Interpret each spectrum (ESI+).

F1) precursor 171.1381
55.055 26 C4H7+
67.055 19 C5H7+
69.070 26 C5H9+
71.050 34 C4H7O+
72.045 46
81.070 19 C6H9+ (loss of C4H10O2)
83.086 35 C6H11+ (loss of C4H8O2)
85.065 16 C5H9O+ (loss of C5H10O)
88.953 100
89.071 81
93.070 31 C7H9+ (loss of C3H10O2)
95.086 30 C7H11+ (loss of C3H8O2)
97.065 24 C6H9O+ (loss of C4H10O)
106.964 14
107.086 21 C8H11+ (loss of C2H8O2)
109.101 69 C8H13+ (loss of C2H6O2)
111.044 18
111.081 85 C7H11O+ (loss of C3H8O)
125.096 43 C8H13O+ (loss of C2H6O)
130.967 33
148.977 46
153.091 16
Assignment: Ion C10H19O2+, likely [M+H]+ of C10H18O2; structure open. Confidence 0.97. Retention time: 4.0 min.

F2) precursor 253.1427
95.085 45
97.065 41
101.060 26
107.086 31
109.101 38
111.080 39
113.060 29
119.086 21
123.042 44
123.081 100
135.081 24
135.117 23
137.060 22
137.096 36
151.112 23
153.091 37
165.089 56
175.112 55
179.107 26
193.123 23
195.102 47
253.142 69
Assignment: Losses from the precursor: C6H10O4 to 107.086. By mass alone: 151.112 C10H15O+, 137.096 C9H13O+, 135.117 C10H15+, 135.081 C9H11O+, 119.086 C9H11+, 113.060 C6H9O2+, 111.080 C7H11O+, 109.101 C8H13+, 107.086 C8H11+, 101.060 C5H9O2+, 97.065 C6H9O+, 95.085 C7H11+. Retention time: 4.3 min.

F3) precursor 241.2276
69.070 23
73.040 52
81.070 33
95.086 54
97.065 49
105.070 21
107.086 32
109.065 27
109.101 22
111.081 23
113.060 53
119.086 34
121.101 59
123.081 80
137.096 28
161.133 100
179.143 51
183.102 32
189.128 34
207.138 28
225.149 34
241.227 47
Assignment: By mass alone: 111.081 C7H11O+, 109.101 C8H13+, 97.065 C6H9O+, 95.086 C7H11+, 81.070 C6H9+, 73.040 C2H5N2O+, 69.070 C5H9+. Tentative formulas, best first: C14H29N2O+, score 0.10. Retention time: 4.4 min.

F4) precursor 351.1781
80.948 20
83.049 5 C5H7O+
90.977 37
97.065 9 C6H9O+
111.081 6 C7H11O+
113.060 6 C6H9O2+
121.063 6 C6H10NaO+
123.042 15 C5H8NaO2+
123.081 12
137.058 6 C6H10NaO2+
139.076 6 C8H11O2+
158.964 5
163.073 4 C8H12NaO2+
179.068 5 C8H12NaO3+
181.084 13 C8H14NaO3+
217.081 13
234.208 4
250.132 5
253.104 6 C11H18NaO5+ (loss of C6H10O)
255.872 4
293.136 5 C14H22NaO5+ (loss of C3H6O)
351.178 100 precursor
Assignment: Ion C17H28NaO6+, likely [M+Na]+ of C17H28O6; structure open. Confidence 0.74. Retention time: 4.3 min.
Structure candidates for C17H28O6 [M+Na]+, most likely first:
CCCCCCCCCCC(C(=O)O)C1(C(=O)O)CCC(=O)O1, p=32%
something else, p=68%

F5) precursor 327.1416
57.034 6 C3H5O+
59.050 100 C3H7O+
60.053 8
97.065 15 C6H9O+
99.044 5 C5H7O2+
101.060 7 C5H9O2+
113.060 6 C6H9O2+
115.076 9 C6H11O2+
117.091 28 C6H13O2+
121.101 7 C9H13+
123.042 42 C5H8NaO2+
123.081 18
125.021 9 C4H6NaO3+
125.060 6 C7H9O2+
133.101 6 C10H13+
137.058 10 C6H10NaO2+
139.076 8 C8H11O2+
179.107 6 C11H15O2+
181.084 6 C8H14NaO3+
197.079 18 C8H14NaO4+
267.157 8
327.141 18 precursor
Assignment: Tentative composition C14H24NaO7+. This ion alone may not settle the call. Confidence 0.59. Retention time: 4.0 min.

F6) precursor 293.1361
59.050 8 C3H7O+
80.948 7
87.044 9 C4H7O2+
90.977 96
97.065 9 C6H9O+
99.080 13 C6H11O+
101.060 53 C5H9O2+
111.080 6 C7H11O+
121.101 7 C9H13+
123.042 10 C5H8NaO2+
123.081 49
124.084 8
125.096 6 C8H13O+
147.117 8 C11H15+
151.112 8 C10H15O+
158.964 42
217.122 7 C14H17O2+ (loss of H5NaO3)
226.952 9
233.115 6 C12H18NaO3+ (loss of C2H4O2)
235.094 13 C11H16NaO4+ (loss of C3H6O)
235.131 8 C12H20NaO3+ (loss of C2H2O2)
293.136 100 precursor
Assignment: Tentative composition C14H22NaO5+. This ion alone may not settle the call. Confidence 0.73. Retention time: 4.3 min.

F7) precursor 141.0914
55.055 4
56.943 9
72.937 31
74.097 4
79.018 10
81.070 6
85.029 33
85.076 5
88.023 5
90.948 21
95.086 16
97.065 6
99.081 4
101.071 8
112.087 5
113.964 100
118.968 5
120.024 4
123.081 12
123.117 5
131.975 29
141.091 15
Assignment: Tentative composition C8H13O2+. This spectrum alone may not be enough to confirm it. Some main peaks are unassigned, so the spectrum may be mixed. Retention time: 4.0 min.

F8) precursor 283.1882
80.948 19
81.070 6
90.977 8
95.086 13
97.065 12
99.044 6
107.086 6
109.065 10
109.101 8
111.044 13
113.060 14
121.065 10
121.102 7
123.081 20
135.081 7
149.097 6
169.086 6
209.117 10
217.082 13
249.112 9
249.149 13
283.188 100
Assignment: By mass alone: 81.070 C6H9+. Retention time: 4.3 min.

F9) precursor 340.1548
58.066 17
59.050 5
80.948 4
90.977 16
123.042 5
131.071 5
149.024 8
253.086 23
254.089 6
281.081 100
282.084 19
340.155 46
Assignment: Losses from the precursor: C3H9N to 281.081. Tentative formulas, best first: C20H22NO4+, score 0.68. If C20H22NO4+: main product ions: 281.081 C17H13O4+, 253.086 C16H13O3+, 149.024 C8H5O3+, 131.071 C6H11O3+, 59.050 C3H7O+, 58.066 C3H8N+. Retention time: 4.0 min.

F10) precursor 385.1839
57.034 11 C3H5O+
59.050 100 C3H7O+
90.977 13
91.891 10
97.065 17 C6H9O+
109.065 7 C7H9O+
115.076 8 C6H11O2+
117.091 33 C6H13O2+
121.063 10 C6H10NaO+
123.042 45 C5H8NaO2+
123.081 14
133.086 9 C6H13O3+
137.058 29 C6H10NaO2+
137.097 10 C9H13O+
139.076 7 C8H11O2+
159.978 7
175.133 10 C9H19O3+
179.105 9 C9H16NaO2+
181.084 8 C8H14NaO3+
197.079 11 C8H14NaO4+
255.120 19 C11H20NaO5+
385.186 12 precursor
Assignment: Ion C17H30NaO8+, likely [M+Na]+ of C17H30O8; structure open. Confidence 0.79. Retention time: 4.3 min.

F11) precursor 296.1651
58.066 10 C3H8N+
105.034 7 C7H5O+
123.042 5
123.081 7
165.089 5
181.084 6
209.096 29 C15H13O+ (loss of C4H9NO)
210.100 5
237.091 100 C16H13O2+ (loss of C3H9N)
238.094 19
278.174 5
296.165 51 precursor
Assignment: Tentative composition C19H22NO2+. Confidence 0.88. Retention time: 4.4 min.

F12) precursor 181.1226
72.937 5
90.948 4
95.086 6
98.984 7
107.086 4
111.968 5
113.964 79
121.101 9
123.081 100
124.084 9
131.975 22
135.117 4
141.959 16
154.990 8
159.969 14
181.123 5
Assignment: Tentative composition C11H17O2+. This spectrum alone may not be enough to confirm it. Some main peaks are unassigned, so the spectrum may be mixed. Retention time: 4.0 min.

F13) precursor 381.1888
57.034 10 C3H5O+
64.978 9
69.034 100 C4H5O+
70.037 7
87.044 34 C4H7O2+
89.060 10 C4H9O2+
97.065 16 C6H9O+
105.055 10 C4H9O3+
109.101 9 C8H13+
115.075 9 C6H11O2+
123.042 23 C5H8NaO2+
123.081 16
137.057 8 C6H10NaO2+
155.071 23 C8H11O3+
156.074 9
173.081 8 C8H13O4+
181.084 9 C8H14NaO3+
209.079 22 C9H14NaO4+
246.946 11
321.165 8
335.864 8
381.188 43 precursor
Assignment: Tentative composition C18H30NaO7+. Confidence 0.57. Retention time: 4.3 min.
Structure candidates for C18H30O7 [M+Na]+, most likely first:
C=C(C)C(=O)OCCCC(=O)OC(C)CC(CC(O)CC)OC(C)=O, p=19%
something else, p=81%

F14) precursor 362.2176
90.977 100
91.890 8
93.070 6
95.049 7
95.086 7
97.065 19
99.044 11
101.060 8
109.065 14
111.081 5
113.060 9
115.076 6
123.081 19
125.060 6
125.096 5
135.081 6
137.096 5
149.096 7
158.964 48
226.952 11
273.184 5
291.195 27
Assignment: Tentative composition C17H32NO7+. This spectrum alone may not be enough to confirm it. Some main peaks are unassigned, so the spectrum may be mixed. Retention time: 4.0 min.

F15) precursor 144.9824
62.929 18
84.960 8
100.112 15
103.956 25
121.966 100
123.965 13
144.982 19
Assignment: Reads as inorganic or metal-containing ion. Confidence 0.80. Retention time: 4.3 min.

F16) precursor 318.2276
90.977 15
95.086 26 C7H11+
97.065 100 C6H9O+
99.044 23 C5H7O2+
101.060 37 C5H9O2+
109.065 14 C7H9O+
109.101 15 C8H13+
111.044 25 C6H7O2+
111.081 17 C7H11O+
113.060 30 C6H9O2+
115.076 16 C6H11O2+
121.101 17 C9H13+
123.081 58
125.060 22 C7H9O2+
137.097 15 C9H13O+
139.076 15 C8H11O2+
141.091 14 C8H13O2+
169.086 16 C9H13O3+
179.107 22
225.113 18
265.143 16
283.154 19
Assignment: Ion C16H32NO5+, likely [M+NH4]+ of C16H28O5; structure open. A better scan would help confirm this. Confidence 0.76. Retention time: 3.9 min.

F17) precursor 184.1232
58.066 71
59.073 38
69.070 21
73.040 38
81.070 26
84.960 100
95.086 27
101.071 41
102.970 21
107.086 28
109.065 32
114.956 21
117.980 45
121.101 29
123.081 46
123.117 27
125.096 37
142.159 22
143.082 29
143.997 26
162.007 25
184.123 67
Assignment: By mass alone: 123.117 C9H15+, 121.101 C9H13+, 107.086 C8H11+. Retention time: 4.0 min.

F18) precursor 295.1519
59.050 14 C3H7O+
80.948 10
87.044 13 C4H7O2+
90.977 90
95.086 7 C7H11+
99.044 9 C5H7O2+
105.034 7 C7H5O+
123.042 59 C5H8NaO2+
123.081 26
137.058 11 C6H10NaO2+
139.076 7 C8H11O2+
158.964 34
163.073 11 C8H12NaO2+
179.106 8 C11H15O2+
181.084 46 C8H14NaO3+
221.115 11 C11H18NaO3+ (loss of C3H6O2)
226.952 8
232.928 7
235.131 19 C12H20NaO3+ (loss of C2H4O2)
237.091 8
237.110 9 C11H18NaO4+ (loss of C3H6O)
295.152 100 precursor
Assignment: Ion C14H24NaO5+, likely [M+Na]+ of C14H24O5; structure open. This ion alone may not settle the call. Confidence 0.89. Retention time: 4.2 min.

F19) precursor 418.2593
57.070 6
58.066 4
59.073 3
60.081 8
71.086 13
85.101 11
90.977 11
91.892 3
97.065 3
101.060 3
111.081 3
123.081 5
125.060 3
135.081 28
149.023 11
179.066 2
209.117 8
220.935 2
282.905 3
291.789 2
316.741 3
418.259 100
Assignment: By mass alone: 135.081 C9H11O+, 125.060 C7H9O2+, 111.081 C7H11O+, 101.060 C5H9O2+, 97.065 C6H9O+, 85.101 C6H13+, 71.086 C5H11+, 60.081 C3H10N+, 58.066 C3H8N+, 57.070 C4H9+. Retention time: 3.9 min.

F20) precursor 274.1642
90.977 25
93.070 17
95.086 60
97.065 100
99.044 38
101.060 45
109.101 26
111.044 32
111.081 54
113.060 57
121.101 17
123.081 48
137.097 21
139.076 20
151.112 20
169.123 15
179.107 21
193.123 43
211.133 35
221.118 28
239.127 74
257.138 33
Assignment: Losses from the precursor: NH3 to 257.138, H2O + NH3 to 239.127. Tentative formulas, best first: C13H24NO5+, score 0.68. If C13H24NO5+: peaks explained: 257.138 C13H21O5+, 239.127 C13H19O4+, 221.118 C13H17O3+, 211.133 C12H19O3+, 193.123 C12H17O2+, 179.107 C11H15O2+, 169.123 C10H17O2+, 151.112 C10H15O+, 139.076 C8H11O2+, 137.097 C9H13O+, 121.101 C9H13+, 113.060 C6H9O2+, 111.081 C7H11O+, 111.044 C6H7O2+, 109.101 C8H13+, 101.060 C5H9O2+, 99.044 C5H7O2+, 97.065 C6H9O+, 95.086 C7H11+, 93.070 C7H9+. Retention time: 3.9 min.

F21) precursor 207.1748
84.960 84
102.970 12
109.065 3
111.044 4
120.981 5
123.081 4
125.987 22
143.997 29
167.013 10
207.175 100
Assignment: Tentative composition C14H23O+. This spectrum alone may not be enough to confirm it. Some main peaks are unassigned, so the spectrum may be mixed. Retention time: 4.2 min.

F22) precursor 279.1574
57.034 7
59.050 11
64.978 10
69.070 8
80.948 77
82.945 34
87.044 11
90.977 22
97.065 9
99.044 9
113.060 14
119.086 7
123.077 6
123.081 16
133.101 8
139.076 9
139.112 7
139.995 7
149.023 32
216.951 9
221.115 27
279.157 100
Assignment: By mass alone: 139.112 C9H15O+, 139.076 C8H11O2+, 133.101 C10H13+, 113.060 C6H9O2+, 99.044 C5H7O2+, 97.065 C6H9O+, 87.044 C4H7O2+, 69.070 C5H9+, 59.050 C3H7O+, 57.034 C3H5O+. Retention time: 4.2 min.

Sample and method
Acquired on: Q Exactive
Run type: blank
Project: Nicotine Feeding Response Metabolomics
